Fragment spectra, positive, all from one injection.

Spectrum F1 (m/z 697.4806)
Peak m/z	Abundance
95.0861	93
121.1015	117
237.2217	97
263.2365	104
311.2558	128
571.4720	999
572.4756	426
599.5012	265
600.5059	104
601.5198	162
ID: C39H70O8P+; most likely C39H69O8P as [M+H]+. No structure assigned. It comes off at 10.1 min.
Assigned peaks: 95.0861: C7H11+ | 121.1015: C9H13+ | 237.2217: C16H29O+ | 263.2365: C18H31O+ | 571.4720: C37H63O4+ | 601.5198: C39H69O4+ (HO4P lost)

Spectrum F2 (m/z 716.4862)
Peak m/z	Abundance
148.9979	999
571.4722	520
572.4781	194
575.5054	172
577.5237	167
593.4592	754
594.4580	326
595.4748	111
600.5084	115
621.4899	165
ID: Tentative composition C38H71NO9P+. It comes off at 10.1 min.

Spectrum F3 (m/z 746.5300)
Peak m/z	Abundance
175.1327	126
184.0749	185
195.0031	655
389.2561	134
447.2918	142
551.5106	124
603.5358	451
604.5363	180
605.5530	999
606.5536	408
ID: No formula scored well. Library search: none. It comes off at 9.9 min.

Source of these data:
Source given for the study: food metagenome
Mass spectrometer: maXis
Extract: ethanol
Method: C18 RP-UHPLC, maXis Impact QTOF, positive mode
Material: pineapple
Treatment: raw
Study: Qiime2 Metabolomics Plugin - Tutorial - Categorical Data
Tags: categorical data, food
